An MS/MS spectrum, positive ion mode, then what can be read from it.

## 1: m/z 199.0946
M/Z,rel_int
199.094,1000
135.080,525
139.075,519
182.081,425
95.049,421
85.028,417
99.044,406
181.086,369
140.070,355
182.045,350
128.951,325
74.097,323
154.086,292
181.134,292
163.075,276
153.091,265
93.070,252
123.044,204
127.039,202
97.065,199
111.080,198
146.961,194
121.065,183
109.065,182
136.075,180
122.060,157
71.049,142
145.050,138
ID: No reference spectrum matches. Formula: undetermined. By mass alone: 154.086 C8H12NO2+, 140.070 C7H10NO2+, 136.075 C8H10NO+, 135.080 C9H11O+, 127.039 C6H7O3+, 123.044 C7H7O2+, 122.060 C7H8NO+, 121.065 C8H9O+, 111.080 C7H11O+, 109.065 C7H9O+, 99.044 C5H7O2+, 97.065 C6H9O+, 95.049 C6H7O+, 93.070 C7H9+, 85.028 C4H5O2+, 71.049 C4H7O+. Possible markers: 136.075 (tyrosine immonium). Observed at 33 s.

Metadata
Source given for the study: environmental samples
Instrument: Q Exactive
Preparation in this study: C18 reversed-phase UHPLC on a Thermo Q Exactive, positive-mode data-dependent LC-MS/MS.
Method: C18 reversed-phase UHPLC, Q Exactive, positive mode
Title: EMP 500 Metabolomics
Accession: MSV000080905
